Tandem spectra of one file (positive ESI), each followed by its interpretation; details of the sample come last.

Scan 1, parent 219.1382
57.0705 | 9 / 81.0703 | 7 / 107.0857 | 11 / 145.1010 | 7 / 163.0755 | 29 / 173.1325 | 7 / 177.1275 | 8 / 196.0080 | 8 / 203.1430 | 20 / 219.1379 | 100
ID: The ion is C14H19O2+. A better scan would help confirm this. Retention 8.2 min.
Peaks:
57.0705 C4H9+
81.0703 C6H9+
107.0857 C8H11+
145.1010 C11H13+ loss of C3H6O2
163.0755 C10H11O2+ loss of C4H8
173.1325 C13H17+ loss of CH2O2
177.1275 C12H17O+ loss of C2H2O
219.1379 C14H19O2+ (precursor)

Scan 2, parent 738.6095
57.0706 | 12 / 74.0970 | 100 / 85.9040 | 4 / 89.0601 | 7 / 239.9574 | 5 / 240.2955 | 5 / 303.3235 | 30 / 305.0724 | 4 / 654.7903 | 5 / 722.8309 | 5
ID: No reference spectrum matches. Formula: undetermined. Low-mass fragments fit 89.0601 C4H9O2+, 74.0970 C4H12N+. Retention 11.4 min.

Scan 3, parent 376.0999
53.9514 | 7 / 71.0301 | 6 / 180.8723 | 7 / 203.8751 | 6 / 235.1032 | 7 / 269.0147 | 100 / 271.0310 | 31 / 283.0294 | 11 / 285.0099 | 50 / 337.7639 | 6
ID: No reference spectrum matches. Ranked ion formulas (unconfirmed): C22H16ClFN3+ 0.18. Retention 15.2 min.

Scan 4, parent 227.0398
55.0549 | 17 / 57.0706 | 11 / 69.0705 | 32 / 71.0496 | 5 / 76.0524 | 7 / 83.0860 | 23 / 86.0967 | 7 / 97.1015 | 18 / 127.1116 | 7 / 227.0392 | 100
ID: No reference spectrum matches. Formula: undetermined. Retention 16.0 min.

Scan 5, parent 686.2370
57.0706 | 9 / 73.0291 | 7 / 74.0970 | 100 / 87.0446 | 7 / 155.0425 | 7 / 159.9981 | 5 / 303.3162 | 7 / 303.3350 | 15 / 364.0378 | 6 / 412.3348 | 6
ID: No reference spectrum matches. Formula: undetermined. Low-mass fragments fit 87.0446 C4H7O2+, 74.0970 C4H12N+. Retention 10.7 min.

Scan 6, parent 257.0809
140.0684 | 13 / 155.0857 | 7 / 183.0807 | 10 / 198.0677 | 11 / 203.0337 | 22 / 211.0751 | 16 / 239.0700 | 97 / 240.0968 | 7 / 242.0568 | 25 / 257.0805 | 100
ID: C15H13O4+; most likely C15H12O4 as [M+H]+. No structure assigned. Retention 9.2 min.
Peaks:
155.0857 C12H11+
183.0807 C13H11O+ loss of C2H2O3
198.0677 C13H10O2+•
203.0337 C11H7O4+ loss of C4H6
211.0751 C14H11O2+ loss of CH2O2
239.0700 C15H11O3+ loss of H2O
242.0568 C14H10O4+•
257.0805 C15H13O4+ (precursor)

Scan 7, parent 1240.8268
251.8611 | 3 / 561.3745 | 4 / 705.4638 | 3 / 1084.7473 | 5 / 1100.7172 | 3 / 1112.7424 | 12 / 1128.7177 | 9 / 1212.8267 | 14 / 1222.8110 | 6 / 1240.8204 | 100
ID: Ion formula probably C62H111N11NaO13+. Retention 11.1 min.

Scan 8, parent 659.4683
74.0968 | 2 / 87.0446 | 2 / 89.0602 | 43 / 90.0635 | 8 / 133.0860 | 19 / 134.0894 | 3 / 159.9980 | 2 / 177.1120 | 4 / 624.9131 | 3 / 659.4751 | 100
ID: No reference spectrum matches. Formula: undetermined. Low-mass fragments fit 133.0860 C6H13O3+, 89.0602 C4H9O2+, 87.0446 C4H7O2+. Possible markers: 133.0860 (polyethylene glycol unit), 89.0602 (polyethylene glycol unit). Retention 10.6 min.

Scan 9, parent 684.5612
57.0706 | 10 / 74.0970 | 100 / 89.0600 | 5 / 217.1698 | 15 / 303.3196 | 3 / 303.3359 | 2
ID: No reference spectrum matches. Formula: undetermined. Low-mass fragments fit 89.0600 C4H9O2+, 74.0970 C4H12N+. Retention 10.9 min.

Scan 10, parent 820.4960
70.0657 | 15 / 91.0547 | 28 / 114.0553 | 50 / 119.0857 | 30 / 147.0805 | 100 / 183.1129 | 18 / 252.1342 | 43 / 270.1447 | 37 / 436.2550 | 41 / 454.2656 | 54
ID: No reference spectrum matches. Formula: undetermined. Low-mass fragments fit 119.0857 C9H11+, 114.0553 C5H8NO2+, 91.0547 C7H7+, 70.0657 C4H8N+. Possible markers: 91.0547 (benzyl or tropylium), 70.0657 (proline immonium). Retention 9.7 min.

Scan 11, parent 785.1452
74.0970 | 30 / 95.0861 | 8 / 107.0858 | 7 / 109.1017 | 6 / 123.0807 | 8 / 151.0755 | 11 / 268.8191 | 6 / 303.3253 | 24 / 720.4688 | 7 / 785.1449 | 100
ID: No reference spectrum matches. Formula: undetermined. Low-mass fragments fit 151.0755 C9H11O2+, 123.0807 C8H11O+, 109.1017 C8H13+, 107.0858 C8H11+, 95.0861 C7H11+, 74.0970 C4H12N+. Retention 10.9 min.

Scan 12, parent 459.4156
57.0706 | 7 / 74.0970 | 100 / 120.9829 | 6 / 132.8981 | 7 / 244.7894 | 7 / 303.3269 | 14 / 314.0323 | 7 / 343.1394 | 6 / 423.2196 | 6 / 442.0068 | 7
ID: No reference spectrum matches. Ranked ion formulas (unconfirmed): C26H55N2O4+ 0.16. Low-mass fragments fit 74.0970 C4H12N+. Retention 9.1 min.

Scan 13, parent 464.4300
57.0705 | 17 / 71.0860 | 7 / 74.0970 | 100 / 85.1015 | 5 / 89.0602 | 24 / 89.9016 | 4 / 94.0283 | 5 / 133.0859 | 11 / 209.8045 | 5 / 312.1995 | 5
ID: The ion is C26H58NO5+. A better scan would help confirm this. Retention 12.0 min.
Peaks:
57.0705 C4H9+
71.0860 C5H11+
85.1015 C6H13+

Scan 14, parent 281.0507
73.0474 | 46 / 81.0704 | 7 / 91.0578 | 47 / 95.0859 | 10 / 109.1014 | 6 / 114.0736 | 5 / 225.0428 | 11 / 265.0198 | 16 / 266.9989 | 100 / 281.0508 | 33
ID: Likely siloxane background ion. Retention 10.6 min.

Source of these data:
Instrument: Q Exactive HF
Preparation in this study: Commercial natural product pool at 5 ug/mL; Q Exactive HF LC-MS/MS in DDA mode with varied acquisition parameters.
Sample: method: DDA, MS2 resolution 30K; dose: 5 ug/mL; material: commercial natural products pool
Project: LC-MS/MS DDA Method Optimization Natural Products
